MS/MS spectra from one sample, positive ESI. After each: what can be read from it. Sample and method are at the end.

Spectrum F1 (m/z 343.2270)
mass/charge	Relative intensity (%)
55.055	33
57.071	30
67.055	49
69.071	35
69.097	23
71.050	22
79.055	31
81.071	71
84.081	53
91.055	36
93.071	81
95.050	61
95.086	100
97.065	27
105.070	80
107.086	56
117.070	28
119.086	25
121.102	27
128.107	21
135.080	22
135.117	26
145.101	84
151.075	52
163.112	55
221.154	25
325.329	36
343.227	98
Low-mass fragments fit 163.112 C11H15O+, 145.101 C11H13+, 135.117 C10H15+, 135.080 C9H11O+, 121.102 C9H13+, 119.086 C9H11+, 117.070 C9H9+, 107.086 C8H11+, 105.070 C8H9+, 97.065 C6H9O+, 95.086 C7H11+, 95.050 C6H7O+, 93.071 C7H9+, 91.055 C7H7+, 81.071 C6H9+. Often a marker: 91.055 (benzyl or tropylium); isomers are possible. No confident formula. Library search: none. Energy setting: 27.5.

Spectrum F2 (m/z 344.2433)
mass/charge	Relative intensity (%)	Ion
57.034	5	C3H5O+
58.066	4	C3H8N+
67.055	5	C5H7+
69.071	4	C5H9+
70.066	3	C4H8N+
72.082	6	C4H10N+
79.055	10	C6H7+
81.071	10	C6H9+
84.081	5	C5H10N+
91.055	6	C7H7+
93.070	5	C7H9+
95.086	8	C7H11+
97.065	4	C6H9O+
98.097	11	C6H12N+
99.081	4	C6H11O+
104.993	11
105.070	10	C8H9+
107.049	3	C7H7O+
107.086	4	C8H11+
109.065	4	C7H9O+
119.086	3	C9H11+
131.086	4	C10H11+
142.122	5	C8H16NO+
145.101	3	C11H13+ loss of C7H21NO5
262.982	7
326.232	10
326.269	9
344.242	100	C18H34NO5+ precursor
Likely formula C18H33NO5 ([M+H]+, ion C18H34NO5+). Energy setting: 27.5.

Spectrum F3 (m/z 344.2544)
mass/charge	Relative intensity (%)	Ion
55.055	9	C4H7+
72.082	82	C4H10N+
86.097	100	C5H12N+
110.097	2
114.092	6	C6H12NO+
128.107	9	C7H14NO+
132.102	3
185.165	52	C10H21N2O+ loss of C7H13NO3
186.169	2
199.180	2
213.160	35	C11H21N2O2+ loss of C6H13NO2
245.186	9	C12H25N2O3+ loss of C5H9NO
Tentatively Val-Leu-Ile, CCC(C)C(NC(=O)C(CC(C)C)NC(=O)C(N)C(C)C)C(=O)O or a related isomer (C17H33N3O4, [M+H]+). Class: Polypeptides. Energy setting: 27.5.
Possible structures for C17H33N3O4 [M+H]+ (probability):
Val-Ile-Ile, CCC(C)C(NC(=O)C(NC(=O)C(N)C(C)C)C(C)CC)C(=O)O, p=0.06
Val-Ile-Leu, CCC(C)C(NC(=O)C(N)C(C)C)C(=O)NC(CC(C)C)C(=O)O, p=0.04
Val-Leu-Ile, CCC(C)C(NC(=O)C(CC(C)C)NC(=O)C(N)C(C)C)C(=O)O, p=0.03
none of these, p=0.87

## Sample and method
Study organism: Pinellia ternata
MS platform: Q Exactive
Title: Reference metabolome of Pinellia ternata, several tissues, redundant spectra removed
